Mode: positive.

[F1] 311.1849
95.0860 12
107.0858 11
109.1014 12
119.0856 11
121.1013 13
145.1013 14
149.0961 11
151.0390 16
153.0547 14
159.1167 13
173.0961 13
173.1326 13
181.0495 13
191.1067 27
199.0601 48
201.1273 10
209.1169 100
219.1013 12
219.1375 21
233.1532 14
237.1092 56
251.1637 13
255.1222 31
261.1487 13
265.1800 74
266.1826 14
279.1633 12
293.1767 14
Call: C17H27O5+; most likely C17H26O5 as [M+H]+. No structure assigned. It comes off at 9.6 min.
Peaks:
- 95.0860: C7H11+
- 107.0858: C8H11+
- 109.1014: C8H13+
- 119.0856: C9H11+ (C8H16O5 lost)
- 149.0961: C10H13O+ (C7H14O4 lost)
- 151.0390: C8H7O3+ (C9H20O2 lost)
- 153.0547: C8H9O3+ (C9H18O2 lost)
- 173.1326: C13H17+ (C4H10O5 lost)
- 181.0495: C9H9O4+ (C8H18O lost)
- 191.1067: C12H15O2+ (C5H12O3 lost)
- 199.0601: C9H11O5+ (C8H16 lost)
- 201.1273: C14H17O+ (C3H10O4 lost)
- 209.1169: C12H17O3+ (C5H10O2 lost)
- 219.1375: C14H19O2+ (C3H8O3 lost)
- 233.1532: C15H21O2+ (C2H6O3 lost)
- 251.1637: C15H23O3+ (C2H4O2 lost)
- 255.1222: C13H19O5+ (C4H8 lost)
- 261.1487: C16H21O3+ (CH6O2 lost)
- 265.1800: C16H25O3+ (CH2O2 lost)

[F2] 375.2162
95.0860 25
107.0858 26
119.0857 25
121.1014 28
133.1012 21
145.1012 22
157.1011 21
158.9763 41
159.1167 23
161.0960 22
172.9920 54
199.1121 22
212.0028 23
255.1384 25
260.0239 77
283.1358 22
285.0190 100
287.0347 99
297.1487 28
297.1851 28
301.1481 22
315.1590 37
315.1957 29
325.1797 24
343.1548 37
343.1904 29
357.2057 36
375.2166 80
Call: C22H31O5+; most likely C22H30O5 as [M+H]+. No structure assigned. It comes off at 9.7 min.
Peaks:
- 95.0860: C7H11+
- 107.0858: C8H11+
- 119.0857: C9H11+
- 157.1011: C12H13+
- 199.1121: C14H15O+ (C8H16O4 lost)
- 255.1384: C17H19O2+ (C5H12O3 lost)
- 297.1487: C19H21O3+ (C3H10O2 lost)
- 297.1851: C20H25O2+ (C2H6O3 lost)
- 315.1590: C19H23O4+ (C3H8O lost)
- 315.1957: C20H27O3+ (C2H4O2 lost)
- 325.1797: C21H25O3+ (CH6O2 lost)
- 343.1904: C21H27O4+ (CH4O lost)
- 357.2057: C22H29O4+ (H2O lost)
- 375.2166: C22H31O5+ (precursor)

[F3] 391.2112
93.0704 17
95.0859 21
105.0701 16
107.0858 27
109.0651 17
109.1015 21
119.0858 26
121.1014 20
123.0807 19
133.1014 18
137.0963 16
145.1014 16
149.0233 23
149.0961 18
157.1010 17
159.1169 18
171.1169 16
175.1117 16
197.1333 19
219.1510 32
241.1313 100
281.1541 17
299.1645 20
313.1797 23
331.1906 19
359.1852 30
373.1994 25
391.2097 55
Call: Ion formula C22H31O6+; adduct and structure open. It comes off at 9.7 min.
Peaks:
- 93.0704: C7H9+
- 95.0859: C7H11+
- 105.0701: C8H9+
- 107.0858: C8H11+
- 109.0651: C7H9O+
- 109.1015: C8H13+
- 119.0858: C9H11+
- 137.0963: C9H13O+
- 149.0233: C8H5O3+
- 149.0961: C10H13O+
- 157.1010: C12H13+
- 171.1169: C13H15+
- 175.1117: C12H15O+
- 197.1333: C15H17+ (C7H14O6 lost)
- 281.1541: C19H21O2+ (C3H10O4 lost)
- 299.1645: C19H23O3+ (C3H8O3 lost)
- 313.1797: C20H25O3+ (C2H6O3 lost)
- 331.1906: C20H27O4+ (C2H4O2 lost)
- 359.1852: C21H27O5+ (CH4O lost)
- 391.2097: C22H31O6+ (precursor)

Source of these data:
Source given for the study: environmental samples
Mass spectrometer: Q Exactive
Preparation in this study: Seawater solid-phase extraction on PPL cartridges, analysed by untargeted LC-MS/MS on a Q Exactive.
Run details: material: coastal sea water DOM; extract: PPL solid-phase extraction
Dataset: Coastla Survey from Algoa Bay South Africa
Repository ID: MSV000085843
